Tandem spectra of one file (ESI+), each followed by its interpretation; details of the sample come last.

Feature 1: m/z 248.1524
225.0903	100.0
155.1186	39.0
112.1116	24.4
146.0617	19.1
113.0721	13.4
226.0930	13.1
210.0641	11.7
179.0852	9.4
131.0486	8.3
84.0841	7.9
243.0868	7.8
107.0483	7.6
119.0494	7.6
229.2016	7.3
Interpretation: Low-mass fragments fit 155.1186 C8H15N2O+, 113.0721 C5H9N2O+, 112.1116 C7H14N+. Retention time: 2.8 min.

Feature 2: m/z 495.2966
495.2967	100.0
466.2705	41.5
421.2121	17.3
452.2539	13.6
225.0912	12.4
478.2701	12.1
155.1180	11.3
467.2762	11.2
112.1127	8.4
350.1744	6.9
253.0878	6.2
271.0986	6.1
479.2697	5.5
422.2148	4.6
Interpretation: Ion C28H39N4O4+, likely [M+H]+ of C28H38N4O4; structure open. Confidence 0.76. Retention time: 2.8 min.
Peak formulas, by exact mass: 112.1127 C7H14N+; 155.1180 C8H15N2O+; 225.0912 C15H13O2+; 253.0878 C16H13O3+; 421.2121 C25H29N2O4+ (C3H10N2 lost); 452.2539 C26H34N3O4+ (C2H5N lost); 466.2705 C27H36N3O4+ (CH3N lost); 478.2701 C28H36N3O4+ (NH3 lost); 495.2967 precursor
Structure candidates for C28H38N4O4 [M+H]+, most likely first: O=C1CC2NCCCNCCCCN(CCCN1)C(=O)CCc1ccc(O)c(c1)Oc1ccc2cc1 (in silico) 17%; something else 83%

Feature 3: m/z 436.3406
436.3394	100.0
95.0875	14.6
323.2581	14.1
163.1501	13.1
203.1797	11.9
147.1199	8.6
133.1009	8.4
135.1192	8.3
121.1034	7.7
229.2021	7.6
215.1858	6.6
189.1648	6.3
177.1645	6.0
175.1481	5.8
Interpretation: Composition C24H47NNaO4+; not identified further. This ion alone may not settle the call. Retention time: 7.3 min.

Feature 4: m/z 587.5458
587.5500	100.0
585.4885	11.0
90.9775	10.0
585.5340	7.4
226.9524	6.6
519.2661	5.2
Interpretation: Reads as inorganic or metal-containing ion. Confidence 0.65. Retention time: 12.0 min.

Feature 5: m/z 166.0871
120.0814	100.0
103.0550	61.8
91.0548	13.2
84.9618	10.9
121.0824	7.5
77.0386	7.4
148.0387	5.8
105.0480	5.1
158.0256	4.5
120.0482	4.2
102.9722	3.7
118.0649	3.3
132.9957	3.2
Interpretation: Likely Phenylalanine, NC(Cc1ccccc1)C(=O)O or a close isomer (C9H11NO2, [M+H]+). Confidence 0.72. Retention time: 3.0 min.
Peak formulas, by exact mass: 77.0386 C6H5+ (C3H7NO2 lost); 91.0548 C7H7+ (C2H5NO2 lost); 103.0550 C8H7+ (CH5NO2 lost); 120.0814 C8H10N+ (CH2O2 lost)
Structure candidates for C9H11NO2 [M+H]+, most likely first: Phenylalanine, NC(Cc1ccccc1)C(=O)O 46%; something else 54%

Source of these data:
Sample origin: Acinonyx jubatus
MS platform: maXis
Health: healthy
Material: feces
Time: day 4 of diet change
Study: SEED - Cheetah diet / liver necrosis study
